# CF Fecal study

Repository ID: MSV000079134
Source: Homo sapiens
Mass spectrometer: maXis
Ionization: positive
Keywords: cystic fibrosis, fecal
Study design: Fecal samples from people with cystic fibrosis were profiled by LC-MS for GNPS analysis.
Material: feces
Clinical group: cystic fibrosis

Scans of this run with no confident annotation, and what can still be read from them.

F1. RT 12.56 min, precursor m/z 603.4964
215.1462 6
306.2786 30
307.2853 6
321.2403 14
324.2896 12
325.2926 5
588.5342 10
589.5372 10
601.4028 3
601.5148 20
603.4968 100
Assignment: The ion is C36H68NaO5+. A better scan would help confirm this.

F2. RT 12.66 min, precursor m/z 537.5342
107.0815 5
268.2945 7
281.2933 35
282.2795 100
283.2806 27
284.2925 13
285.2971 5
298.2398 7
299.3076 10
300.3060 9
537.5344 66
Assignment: Tentative composition C34H69N2O2+. This spectrum alone may not be enough to confirm it. Confidence 0.58.
Assigned peaks: 537.5344 C34H69N2O2+ (precursor); 282.2795 C18H36NO+; 281.2933 C18H37N2+; 107.0815 C3H11N2O2+
Candidates for C34H68N2O2 [M+H]+, with the chance of each: 36% N-[2-(hexadecanoylamino)ethyl]hexadecanamide, CCCCCCCCCCCCCCCC(=O)NCCNC(=O)CCCCCCCCCCCCCCC; 64% not listed

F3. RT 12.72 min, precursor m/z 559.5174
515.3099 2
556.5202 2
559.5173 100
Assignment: Likely inorganic or metal-containing ion. A better scan would help confirm this. Confidence 0.78.

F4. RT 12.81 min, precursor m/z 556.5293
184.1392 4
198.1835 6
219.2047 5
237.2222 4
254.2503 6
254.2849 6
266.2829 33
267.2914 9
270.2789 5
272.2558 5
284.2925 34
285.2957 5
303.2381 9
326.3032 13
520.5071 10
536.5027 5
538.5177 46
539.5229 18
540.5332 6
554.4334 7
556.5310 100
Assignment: Likely the lipid Cer 34:0;O3 (C34H69NO4, [M+H]+). Confidence 0.84.
Assigned peaks: 556.5310 C34H70NO4+ (precursor); 538.5177 C34H68NO3+ (loss of H2O); 520.5071 C34H66NO2+ (loss of 2 H2O); 326.3032 C20H40NO2+; 270.2789 C17H36NO+; 266.2829 C18H36N+; 254.2849 C17H36N+

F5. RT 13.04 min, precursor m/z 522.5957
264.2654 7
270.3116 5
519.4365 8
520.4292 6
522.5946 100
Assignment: Tentative composition C36H76N+. A better scan would help confirm this.

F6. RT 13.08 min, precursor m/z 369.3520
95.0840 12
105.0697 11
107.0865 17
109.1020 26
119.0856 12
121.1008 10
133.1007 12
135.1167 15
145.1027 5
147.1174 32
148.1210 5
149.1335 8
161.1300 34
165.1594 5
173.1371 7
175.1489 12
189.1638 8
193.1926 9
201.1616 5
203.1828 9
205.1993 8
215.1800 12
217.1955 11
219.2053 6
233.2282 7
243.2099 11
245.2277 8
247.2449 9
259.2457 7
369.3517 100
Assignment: The ion is C27H45+. A better scan would help confirm this.

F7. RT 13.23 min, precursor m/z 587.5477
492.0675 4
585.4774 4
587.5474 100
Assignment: The ion is C36H72N2NaO2+. Another ion of the same compound would help confirm this.

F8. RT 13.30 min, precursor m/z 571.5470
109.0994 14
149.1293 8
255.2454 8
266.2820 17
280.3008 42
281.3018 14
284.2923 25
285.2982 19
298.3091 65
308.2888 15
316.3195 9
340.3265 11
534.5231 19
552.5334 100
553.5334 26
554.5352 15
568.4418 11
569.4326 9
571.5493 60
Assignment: The ion is C35H72NO4+. What was isolated is the M+1 isotope of that ion.

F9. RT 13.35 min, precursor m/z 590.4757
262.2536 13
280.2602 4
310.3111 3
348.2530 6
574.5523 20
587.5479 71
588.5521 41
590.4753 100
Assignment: Tentative composition C34H65NNaO5+. Some main peaks are unassigned, so the spectrum may be mixed.

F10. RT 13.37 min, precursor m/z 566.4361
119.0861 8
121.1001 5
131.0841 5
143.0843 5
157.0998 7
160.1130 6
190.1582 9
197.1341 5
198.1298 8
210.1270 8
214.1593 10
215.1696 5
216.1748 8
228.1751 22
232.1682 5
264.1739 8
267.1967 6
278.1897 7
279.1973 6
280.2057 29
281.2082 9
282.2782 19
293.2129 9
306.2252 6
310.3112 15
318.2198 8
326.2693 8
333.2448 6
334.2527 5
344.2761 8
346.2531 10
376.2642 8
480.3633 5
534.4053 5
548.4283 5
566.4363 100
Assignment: By mass alone: 121.1001 C9H13+, 119.0861 C9H11+. Formula: undetermined. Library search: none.

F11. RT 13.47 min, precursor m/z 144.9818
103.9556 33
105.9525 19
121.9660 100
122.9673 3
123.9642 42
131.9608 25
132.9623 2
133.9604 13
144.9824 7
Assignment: Likely inorganic or metal-containing ion. Confidence 0.80.
